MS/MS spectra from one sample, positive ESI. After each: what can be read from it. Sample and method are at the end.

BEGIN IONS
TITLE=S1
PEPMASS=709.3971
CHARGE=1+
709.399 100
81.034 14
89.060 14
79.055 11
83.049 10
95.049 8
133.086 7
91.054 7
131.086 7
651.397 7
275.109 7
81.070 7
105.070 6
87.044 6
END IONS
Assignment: C32H62NaO15+; most likely C32H62O15 as [M+Na]+. No structure assigned. tR 5.4 min.
Annotated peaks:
79.055 = C6H7+
81.034 = C5H5O+
81.070 = C6H9+
83.049 = C5H7O+
87.044 = C4H7O2+
89.060 = C4H9O2+
91.054 = C7H7+
95.049 = C6H7O+
105.070 = C8H9+
131.086 = C10H11+
275.109 = C10H20NaO7+
651.397 = C32H59O13+
709.399 = C32H62NaO15+ precursor
Candidates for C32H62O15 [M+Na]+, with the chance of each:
0.18 CCCCCCCC(=O)OCCOCCOCCOCCOCCOCCOCCOCCOCCOCCOCCOCC(=O)O
0.15 CCCCC(CC)C(=O)OCCOCCOCCOCCOCCOCCOCCOCCOCCOCCOCCOCC(=O)O
0.67 other

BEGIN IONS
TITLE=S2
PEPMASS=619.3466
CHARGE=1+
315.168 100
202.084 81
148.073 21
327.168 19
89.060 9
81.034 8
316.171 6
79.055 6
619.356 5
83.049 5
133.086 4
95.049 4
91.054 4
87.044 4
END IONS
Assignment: Likely Stercobilinogen, CCC1C(=O)NC(Cc2[nH]c(Cc3[nH]c(CC4NC(=O)C(C)C4CC)c(C)c3CCC(=O)O)c(CCC(=O)O)c2C)C1C (C33H48N4O6, [M+Na]+). tR 5.2 min.
Annotated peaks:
79.055 = C6H7+
81.034 = C5H5O+
83.049 = C5H7O+
87.044 = C4H7O2+
91.054 = C7H7+
95.049 = C6H7O+
148.073 = C7H11NNaO+
202.084 = C10H13NNaO2+
327.168 = C17H24N2NaO3+
Candidates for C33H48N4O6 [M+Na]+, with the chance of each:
0.74 Stercobilinogen, CCC1C(=O)NC(Cc2[nH]c(Cc3[nH]c(CC4NC(=O)C(C)C4CC)c(C)c3CCC(=O)O)c(CCC(=O)O)c2C)C1C
0.26 other

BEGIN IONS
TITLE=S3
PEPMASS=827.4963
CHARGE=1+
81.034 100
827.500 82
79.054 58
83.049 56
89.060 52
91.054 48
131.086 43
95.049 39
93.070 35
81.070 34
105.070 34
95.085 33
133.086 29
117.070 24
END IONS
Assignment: [M+Na]+ of C38H76O17; best candidate, uncertain: CCCCCCCC(=O)OCCOCCOCCOCCOCCOCCOCCOCCOCCOCCOCCOCCOCCOCCOCCO. Class: Fatty Acyls. This ion alone may not settle the call. tR 5.3 min.
Annotated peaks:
79.054 = C6H7+
81.034 = C5H5O+
81.070 = C6H9+
83.049 = C5H7O+
89.060 = C4H9O2+
91.054 = C7H7+
93.070 = C7H9+
95.049 = C6H7O+
95.085 = C7H11+
105.070 = C8H9+
117.070 = C9H9+
131.086 = C10H11+
827.500 = C38H76NaO17+ precursor

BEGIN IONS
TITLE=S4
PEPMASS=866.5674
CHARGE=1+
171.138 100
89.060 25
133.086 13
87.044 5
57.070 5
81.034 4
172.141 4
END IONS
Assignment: Likely CCCCCCCC(=O)OCCOCCOCCOCCOCCOCCOCCOCCOCCOCCOCCOCCOCCOCCOCCOCCO (C40H80O18, [M+NH4]+). Class: Fatty Acyls. tR 5.4 min.
Annotated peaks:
57.070 = C4H9+
81.034 = C5H5O+
87.044 = C4H7O2+
89.060 = C4H9O2+
171.138 = C10H19O2+
Candidates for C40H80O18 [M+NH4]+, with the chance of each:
0.72 CCCCCCCC(=O)OCCOCCOCCOCCOCCOCCOCCOCCOCCOCCOCCOCCOCCOCCOCCOCCO
0.28 other

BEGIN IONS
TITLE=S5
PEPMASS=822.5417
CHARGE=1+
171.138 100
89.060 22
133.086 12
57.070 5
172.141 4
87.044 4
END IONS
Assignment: Likely CCCCCCCC(=O)OCCOCCOCCOCCOCCOCCOCCOCCOCCOCCOCCOCCOCCOCCOCCO (C38H76O17, [M+NH4]+). Class: Fatty Acyls. tR 5.3 min.
Annotated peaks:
57.070 = C4H9+
87.044 = C4H7O2+
89.060 = C4H9O2+
171.138 = C10H19O2+
Candidates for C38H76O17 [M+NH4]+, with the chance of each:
0.73 CCCCCCCC(=O)OCCOCCOCCOCCOCCOCCOCCOCCOCCOCCOCCOCCOCCOCCOCCO
0.04 CCCCC(CC)C(=O)OCCOCCOCCOCCOCCOCCOCCOCCOCCOCCOCCOCCOCCOCCOCCO
0.23 other

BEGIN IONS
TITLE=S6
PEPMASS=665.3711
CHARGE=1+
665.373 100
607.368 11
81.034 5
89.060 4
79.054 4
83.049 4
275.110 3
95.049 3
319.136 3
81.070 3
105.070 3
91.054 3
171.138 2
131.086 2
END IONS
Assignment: C30H58NaO14+; most likely C30H58O14 as [M+Na]+. No structure assigned. This ion alone may not settle the call. tR 5.3 min.
Annotated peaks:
79.054 = C6H7+
81.034 = C5H5O+
81.070 = C6H9+
83.049 = C5H7O+
89.060 = C4H9O2+
91.054 = C7H7+
95.049 = C6H7O+
105.070 = C8H9+
131.086 = C10H11+
171.138 = C10H19O2+
275.110 = C10H20NaO7+
319.136 = C12H24NaO8+
665.373 = C30H58NaO14+ precursor

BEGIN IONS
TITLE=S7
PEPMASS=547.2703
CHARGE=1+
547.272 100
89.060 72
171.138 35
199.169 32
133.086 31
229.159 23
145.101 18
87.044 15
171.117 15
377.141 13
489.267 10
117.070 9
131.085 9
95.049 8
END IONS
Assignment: Small ions: 171.138 C10H19O2+, 171.117 C13H15+, 145.101 C11H13+, 131.085 C10H11+, 117.070 C9H9+, 95.049 C6H7O+, 89.060 C4H9O2+, 87.044 C4H7O2+. Commonly read as 89.060 (polyethylene glycol unit), though other structures fit. Candidate ion formulas, none certain: C21H43N2O14+ 0.38. tR 5.4 min.

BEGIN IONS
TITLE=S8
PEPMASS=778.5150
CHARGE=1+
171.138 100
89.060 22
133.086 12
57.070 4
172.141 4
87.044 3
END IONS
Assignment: Likely CCCCCCCC(=O)OCCOCCOCCOCCOCCOCCOCCOCCOCCOCCOCCOCCOCCOCCO (C36H72O16, [M+NH4]+). Class: Fatty Acyls. tR 5.3 min.
Annotated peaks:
57.070 = C4H9+
89.060 = C4H9O2+
171.138 = C10H19O2+
Candidates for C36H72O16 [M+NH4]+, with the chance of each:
0.72 CCCCCCCC(=O)OCCOCCOCCOCCOCCOCCOCCOCCOCCOCCOCCOCCOCCOCCO
0.04 CCCCC(CC)C(=O)OCCOCCOCCOCCOCCOCCOCCOCCOCCOCCOCCOCCOCCOCCO
0.24 other

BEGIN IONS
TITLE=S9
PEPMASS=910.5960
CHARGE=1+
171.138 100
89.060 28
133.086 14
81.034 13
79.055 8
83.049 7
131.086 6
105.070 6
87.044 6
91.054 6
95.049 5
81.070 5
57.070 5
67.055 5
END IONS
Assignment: Best ion formula, uncertain: C42H88NO19+. tR 5.4 min.
Annotated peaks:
57.070 = C4H9+
67.055 = C5H7+
79.055 = C6H7+
81.034 = C5H5O+
81.070 = C6H9+
83.049 = C5H7O+
87.044 = C4H7O2+
89.060 = C4H9O2+
91.054 = C7H7+
95.049 = C6H7O+
105.070 = C8H9+
131.086 = C10H11+
171.138 = C10H19O2+
Candidates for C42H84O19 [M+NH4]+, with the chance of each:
0.24 CCCCCCCC(=O)OCCOCCOCCOCCOCCOCCOCCOCCOCCOCCOCCOCCOCCOCCOCCOCCOCCO
0.04 CCCCC(CC)C(=O)OCCOCCOCCOCCOCCOCCOCCOCCOCCOCCOCCOCCOCCOCCOCCOCCOCCO (in silico)
0.72 other

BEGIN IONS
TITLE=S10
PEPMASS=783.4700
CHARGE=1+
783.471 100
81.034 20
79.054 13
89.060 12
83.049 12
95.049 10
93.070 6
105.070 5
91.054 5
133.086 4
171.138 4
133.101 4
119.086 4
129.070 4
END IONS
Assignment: [M+Na]+ of C36H72O16; best candidate, uncertain: CCCCCCCC(=O)OCCOCCOCCOCCOCCOCCOCCOCCOCCOCCOCCOCCOCCOCCO. Class: Fatty Acyls. This ion alone may not settle the call. tR 5.3 min.
Annotated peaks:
79.054 = C6H7+
81.034 = C5H5O+
83.049 = C5H7O+
89.060 = C4H9O2+
91.054 = C7H7+
93.070 = C7H9+
95.049 = C6H7O+
105.070 = C8H9+
119.086 = C9H11+
129.070 = C10H9+
171.138 = C10H19O2+
783.471 = C36H72NaO16+ precursor

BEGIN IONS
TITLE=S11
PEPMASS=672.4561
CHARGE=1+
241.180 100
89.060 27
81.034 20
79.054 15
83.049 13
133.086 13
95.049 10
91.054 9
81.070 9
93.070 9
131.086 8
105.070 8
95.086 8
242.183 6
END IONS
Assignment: C32H66NO13+; most likely C32H62O13 as [M+NH4]+. No structure assigned. tR 5.1 min.
Annotated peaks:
79.054 = C6H7+
81.034 = C5H5O+
81.070 = C6H9+
83.049 = C5H7O+
89.060 = C4H9O2+
91.054 = C7H7+
93.070 = C7H9+
95.049 = C6H7O+
95.086 = C7H11+
105.070 = C8H9+
131.086 = C10H11+
241.180 = C14H25O3+

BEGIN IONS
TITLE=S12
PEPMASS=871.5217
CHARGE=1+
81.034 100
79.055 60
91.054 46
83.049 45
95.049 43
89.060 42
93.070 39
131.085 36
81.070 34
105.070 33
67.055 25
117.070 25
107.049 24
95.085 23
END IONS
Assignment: [M+Na]+ of C40H80O18; best candidate, uncertain: CCCCCCCC(=O)OCCOCCOCCOCCOCCOCCOCCOCCOCCOCCOCCOCCOCCOCCOCCOCCO. Class: Fatty Acyls. This ion alone may not settle the call. tR 5.4 min.
Annotated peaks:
67.055 = C5H7+
79.055 = C6H7+
81.034 = C5H5O+
81.070 = C6H9+
83.049 = C5H7O+
89.060 = C4H9O2+
91.054 = C7H7+
93.070 = C7H9+
95.049 = C6H7O+
95.085 = C7H11+
105.070 = C8H9+
107.049 = C7H7O+
117.070 = C9H9+
131.085 = C10H11+

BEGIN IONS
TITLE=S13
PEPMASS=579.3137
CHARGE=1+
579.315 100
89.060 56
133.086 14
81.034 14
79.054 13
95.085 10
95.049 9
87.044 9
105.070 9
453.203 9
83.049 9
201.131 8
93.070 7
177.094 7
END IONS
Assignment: Small ions: 105.070 C8H9+, 95.085 C7H11+, 95.049 C6H7O+, 93.070 C7H9+, 89.060 C4H9O2+, 87.044 C4H7O2+, 83.049 C5H7O+, 81.034 C5H5O+, 79.054 C6H7+. Commonly read as 89.060 (polyethylene glycol unit), though other structures fit. tR 5.3 min.

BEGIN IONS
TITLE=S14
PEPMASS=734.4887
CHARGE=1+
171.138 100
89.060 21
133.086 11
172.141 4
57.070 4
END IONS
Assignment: Likely CCCCCCCC(=O)OCCOCCOCCOCCOCCOCCOCCOCCOCCOCCOCCOCCOCCO (C34H68O15, [M+NH4]+). Class: Fatty Acyls. tR 5.3 min.
Annotated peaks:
89.060 = C4H9O2+
171.138 = C10H19O2+
Candidates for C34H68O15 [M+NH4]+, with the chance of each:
0.73 CCCCCCCC(=O)OCCOCCOCCOCCOCCOCCOCCOCCOCCOCCOCCOCCOCCO
0.04 CCCCC(CC)C(=O)OCCOCCOCCOCCOCCOCCOCCOCCOCCOCCOCCOCCOCCO
0.23 other

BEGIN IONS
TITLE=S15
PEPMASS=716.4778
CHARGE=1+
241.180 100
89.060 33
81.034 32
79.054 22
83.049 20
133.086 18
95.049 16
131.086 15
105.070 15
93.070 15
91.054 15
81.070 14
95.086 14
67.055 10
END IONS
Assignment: Best ion formula, uncertain: C34H70NO14+. This ion alone may not settle the call. tR 5.1 min.
Annotated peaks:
67.055 = C5H7+
79.054 = C6H7+
81.034 = C5H5O+
81.070 = C6H9+
83.049 = C5H7O+
89.060 = C4H9O2+
91.054 = C7H7+
93.070 = C7H9+
95.049 = C6H7O+
95.086 = C7H11+
105.070 = C8H9+
131.086 = C10H11+
241.180 = C14H25O3+

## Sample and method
Organism or sample type: Homo sapiens
Instrument: Q Exactive
This injection: material: feces; extract: 90% methanol; method: C18 RP-UHPLC Q Exactive positive; swab type: S1
Project: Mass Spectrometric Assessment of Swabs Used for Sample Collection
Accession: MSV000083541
